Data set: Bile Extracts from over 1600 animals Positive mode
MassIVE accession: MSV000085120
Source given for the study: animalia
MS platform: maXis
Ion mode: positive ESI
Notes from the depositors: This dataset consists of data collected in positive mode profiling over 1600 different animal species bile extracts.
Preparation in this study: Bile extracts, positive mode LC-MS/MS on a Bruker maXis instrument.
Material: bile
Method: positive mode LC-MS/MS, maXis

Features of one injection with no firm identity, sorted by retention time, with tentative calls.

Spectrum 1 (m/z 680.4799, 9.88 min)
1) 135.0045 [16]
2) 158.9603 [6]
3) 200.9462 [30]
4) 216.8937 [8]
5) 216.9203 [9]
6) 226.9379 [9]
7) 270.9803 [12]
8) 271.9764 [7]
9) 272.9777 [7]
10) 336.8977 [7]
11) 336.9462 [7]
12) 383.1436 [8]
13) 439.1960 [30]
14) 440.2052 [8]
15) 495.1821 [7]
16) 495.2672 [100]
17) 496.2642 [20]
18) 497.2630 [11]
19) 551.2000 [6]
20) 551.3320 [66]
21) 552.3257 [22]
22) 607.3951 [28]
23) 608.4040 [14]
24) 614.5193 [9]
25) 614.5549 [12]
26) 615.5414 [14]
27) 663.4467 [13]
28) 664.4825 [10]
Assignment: Best ion formula, uncertain: C42H67NO4P+. Class: Organic phosphoric acids and derivatives.
Peaks: 383.1436: C22H24O4P+; 495.2672: C30H40O4P+; 496.2642: C29H39NO4P+; 551.3320: C34H48O4P+; 552.3257: C33H47NO4P+; 607.3951: C38H56O4P+ loss of C4H11N

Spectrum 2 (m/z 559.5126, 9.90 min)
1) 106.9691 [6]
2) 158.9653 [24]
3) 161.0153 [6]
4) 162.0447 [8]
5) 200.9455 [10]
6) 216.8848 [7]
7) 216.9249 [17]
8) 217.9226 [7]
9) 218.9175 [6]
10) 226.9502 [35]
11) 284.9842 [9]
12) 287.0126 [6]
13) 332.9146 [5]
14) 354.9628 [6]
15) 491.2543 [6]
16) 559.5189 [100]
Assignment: Reads as inorganic or metal-containing ion. A better scan would help confirm this.

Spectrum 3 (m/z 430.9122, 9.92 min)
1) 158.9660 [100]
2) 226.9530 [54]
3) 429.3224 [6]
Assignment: Reads as inorganic or metal-containing ion.

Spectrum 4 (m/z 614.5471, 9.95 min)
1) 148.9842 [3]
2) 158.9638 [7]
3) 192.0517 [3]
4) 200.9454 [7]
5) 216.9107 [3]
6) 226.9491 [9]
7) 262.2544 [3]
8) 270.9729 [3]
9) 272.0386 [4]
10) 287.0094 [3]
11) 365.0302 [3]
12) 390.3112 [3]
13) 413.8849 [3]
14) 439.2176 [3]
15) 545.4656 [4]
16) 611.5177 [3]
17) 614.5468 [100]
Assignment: Best ion formula, uncertain: C38H73NNaO3+. Another ion of the same compound would help confirm this.

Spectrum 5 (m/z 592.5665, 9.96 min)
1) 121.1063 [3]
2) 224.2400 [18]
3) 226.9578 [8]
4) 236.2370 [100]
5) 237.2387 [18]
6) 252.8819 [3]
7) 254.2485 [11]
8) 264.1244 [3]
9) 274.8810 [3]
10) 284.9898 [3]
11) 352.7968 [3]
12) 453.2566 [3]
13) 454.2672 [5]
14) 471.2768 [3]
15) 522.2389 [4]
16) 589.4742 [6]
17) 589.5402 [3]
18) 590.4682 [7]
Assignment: Likely the lipid Cer 38:2;O2 (C38H73NO3, [M+H]+).
Peaks: 224.2400: C15H30N+; 236.2370: C16H30N+; 254.2485: C16H32NO+

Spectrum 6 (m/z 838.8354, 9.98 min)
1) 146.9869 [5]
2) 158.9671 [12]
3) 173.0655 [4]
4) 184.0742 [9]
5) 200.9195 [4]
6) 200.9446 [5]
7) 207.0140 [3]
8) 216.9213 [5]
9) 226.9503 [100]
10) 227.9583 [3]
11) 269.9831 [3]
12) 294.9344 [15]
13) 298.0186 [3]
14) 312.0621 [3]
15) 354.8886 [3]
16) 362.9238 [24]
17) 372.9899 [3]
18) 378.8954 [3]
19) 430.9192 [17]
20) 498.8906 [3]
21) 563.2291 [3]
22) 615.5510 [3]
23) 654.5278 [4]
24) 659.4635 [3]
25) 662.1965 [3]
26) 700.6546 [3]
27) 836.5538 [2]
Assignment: Likely salt cluster ion: C12H8O20F6Na11+.

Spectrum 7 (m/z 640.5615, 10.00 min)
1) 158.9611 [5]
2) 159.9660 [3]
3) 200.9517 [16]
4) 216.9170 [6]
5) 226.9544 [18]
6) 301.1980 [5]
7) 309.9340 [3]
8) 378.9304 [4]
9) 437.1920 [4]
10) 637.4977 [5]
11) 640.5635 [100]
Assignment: Best ion formula, uncertain: C40H75NNaO3+. Another ion of the same compound would help confirm this.

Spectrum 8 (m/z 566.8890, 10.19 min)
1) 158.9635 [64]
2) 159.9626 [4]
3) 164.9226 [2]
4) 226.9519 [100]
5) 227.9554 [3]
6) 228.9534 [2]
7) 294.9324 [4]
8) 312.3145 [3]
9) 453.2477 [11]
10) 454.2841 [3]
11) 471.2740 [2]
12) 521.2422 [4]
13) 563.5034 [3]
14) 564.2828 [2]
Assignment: Reads as inorganic or metal-containing ion.

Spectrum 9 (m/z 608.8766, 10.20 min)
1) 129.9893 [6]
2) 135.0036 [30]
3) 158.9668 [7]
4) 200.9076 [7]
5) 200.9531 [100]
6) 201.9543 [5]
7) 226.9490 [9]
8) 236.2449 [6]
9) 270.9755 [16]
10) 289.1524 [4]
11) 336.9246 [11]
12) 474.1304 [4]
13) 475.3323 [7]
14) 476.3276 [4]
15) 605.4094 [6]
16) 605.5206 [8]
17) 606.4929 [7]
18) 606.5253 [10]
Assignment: Reads as inorganic or metal-containing ion.

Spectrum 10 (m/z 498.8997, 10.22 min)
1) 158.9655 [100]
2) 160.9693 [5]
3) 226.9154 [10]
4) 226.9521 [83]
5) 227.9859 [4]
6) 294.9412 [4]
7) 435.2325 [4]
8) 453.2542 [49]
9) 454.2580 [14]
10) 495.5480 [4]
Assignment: Reads as inorganic or metal-containing ion. A better scan would help confirm this.

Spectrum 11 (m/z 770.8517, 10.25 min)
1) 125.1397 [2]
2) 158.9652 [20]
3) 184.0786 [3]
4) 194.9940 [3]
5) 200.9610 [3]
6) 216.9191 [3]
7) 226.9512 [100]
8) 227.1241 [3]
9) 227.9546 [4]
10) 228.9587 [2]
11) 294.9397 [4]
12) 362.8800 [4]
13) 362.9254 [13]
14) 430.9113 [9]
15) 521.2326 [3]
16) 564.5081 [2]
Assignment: Likely salt cluster ion: C11H7O18F6Na10+.

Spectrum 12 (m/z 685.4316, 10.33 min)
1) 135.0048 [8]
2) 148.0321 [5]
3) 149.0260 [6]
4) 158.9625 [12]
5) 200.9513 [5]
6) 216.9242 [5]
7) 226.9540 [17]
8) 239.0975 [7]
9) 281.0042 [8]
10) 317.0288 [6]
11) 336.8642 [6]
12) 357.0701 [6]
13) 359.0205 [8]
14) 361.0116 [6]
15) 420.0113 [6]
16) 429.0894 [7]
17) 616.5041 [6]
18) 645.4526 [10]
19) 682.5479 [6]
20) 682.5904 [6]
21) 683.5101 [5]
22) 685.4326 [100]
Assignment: Reads as siloxane background ion. A better scan would help confirm this.

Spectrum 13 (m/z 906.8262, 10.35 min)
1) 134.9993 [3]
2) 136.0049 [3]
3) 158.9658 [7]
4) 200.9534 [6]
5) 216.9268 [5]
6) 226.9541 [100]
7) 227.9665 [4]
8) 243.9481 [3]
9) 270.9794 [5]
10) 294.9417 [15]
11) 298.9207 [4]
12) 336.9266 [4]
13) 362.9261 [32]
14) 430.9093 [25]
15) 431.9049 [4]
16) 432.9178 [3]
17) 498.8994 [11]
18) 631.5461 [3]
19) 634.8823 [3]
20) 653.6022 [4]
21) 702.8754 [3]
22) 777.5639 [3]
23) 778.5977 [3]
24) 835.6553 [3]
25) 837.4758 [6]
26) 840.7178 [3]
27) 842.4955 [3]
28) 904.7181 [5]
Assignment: Likely salt cluster ion: C13H13O26Na14+.

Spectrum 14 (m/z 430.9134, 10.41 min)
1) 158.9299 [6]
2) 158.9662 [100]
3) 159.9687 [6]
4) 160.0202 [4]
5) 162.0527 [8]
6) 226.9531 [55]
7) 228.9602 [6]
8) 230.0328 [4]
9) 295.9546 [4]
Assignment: Reads as inorganic or metal-containing ion.

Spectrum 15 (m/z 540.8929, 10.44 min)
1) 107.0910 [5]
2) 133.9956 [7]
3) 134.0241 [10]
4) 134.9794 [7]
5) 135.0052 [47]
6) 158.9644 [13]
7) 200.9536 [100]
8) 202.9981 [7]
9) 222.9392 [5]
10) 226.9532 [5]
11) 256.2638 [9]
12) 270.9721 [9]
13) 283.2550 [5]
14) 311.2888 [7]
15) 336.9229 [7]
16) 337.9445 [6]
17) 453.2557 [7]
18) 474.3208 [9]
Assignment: Reads as inorganic or metal-containing ion.

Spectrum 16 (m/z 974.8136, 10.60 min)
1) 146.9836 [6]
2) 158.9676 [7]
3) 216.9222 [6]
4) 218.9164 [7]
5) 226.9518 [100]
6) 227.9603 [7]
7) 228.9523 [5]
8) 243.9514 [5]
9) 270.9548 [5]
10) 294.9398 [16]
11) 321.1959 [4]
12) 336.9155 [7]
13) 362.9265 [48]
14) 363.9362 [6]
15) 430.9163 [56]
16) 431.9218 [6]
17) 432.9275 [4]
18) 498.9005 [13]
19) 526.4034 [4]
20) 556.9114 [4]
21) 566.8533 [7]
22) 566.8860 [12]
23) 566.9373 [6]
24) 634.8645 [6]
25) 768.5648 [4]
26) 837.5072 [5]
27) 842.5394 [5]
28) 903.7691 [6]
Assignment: Best ion formula, uncertain: C63H108NO6+. A better scan would help confirm this. Much of the strong signal is not assigned to this ion.

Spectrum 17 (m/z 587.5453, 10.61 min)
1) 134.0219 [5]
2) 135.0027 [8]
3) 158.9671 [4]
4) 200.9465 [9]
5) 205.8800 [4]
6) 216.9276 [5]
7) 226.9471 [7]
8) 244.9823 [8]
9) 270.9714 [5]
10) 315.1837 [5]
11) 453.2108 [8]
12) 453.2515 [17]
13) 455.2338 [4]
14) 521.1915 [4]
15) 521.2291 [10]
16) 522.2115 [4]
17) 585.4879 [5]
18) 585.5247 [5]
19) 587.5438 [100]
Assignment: Reads as inorganic or metal-containing ion. A better scan would help confirm this.

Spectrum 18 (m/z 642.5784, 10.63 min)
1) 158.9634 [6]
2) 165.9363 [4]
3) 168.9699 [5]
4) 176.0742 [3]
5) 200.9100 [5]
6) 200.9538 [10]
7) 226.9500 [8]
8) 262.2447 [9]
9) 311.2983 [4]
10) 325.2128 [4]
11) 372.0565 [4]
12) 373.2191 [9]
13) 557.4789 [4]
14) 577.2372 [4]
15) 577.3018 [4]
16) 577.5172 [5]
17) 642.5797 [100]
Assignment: Best ion formula, uncertain: C42H76NO3+. A better scan would help confirm this.

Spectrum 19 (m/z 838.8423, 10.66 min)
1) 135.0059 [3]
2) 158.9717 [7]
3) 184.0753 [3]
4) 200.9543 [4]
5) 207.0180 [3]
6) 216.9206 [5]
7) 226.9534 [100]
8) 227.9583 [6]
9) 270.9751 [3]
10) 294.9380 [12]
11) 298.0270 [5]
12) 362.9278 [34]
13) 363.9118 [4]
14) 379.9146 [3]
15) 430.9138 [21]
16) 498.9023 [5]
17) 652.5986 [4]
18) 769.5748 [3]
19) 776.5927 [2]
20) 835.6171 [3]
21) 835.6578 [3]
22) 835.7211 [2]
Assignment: Likely salt cluster ion: C12H8O20F6Na11+.
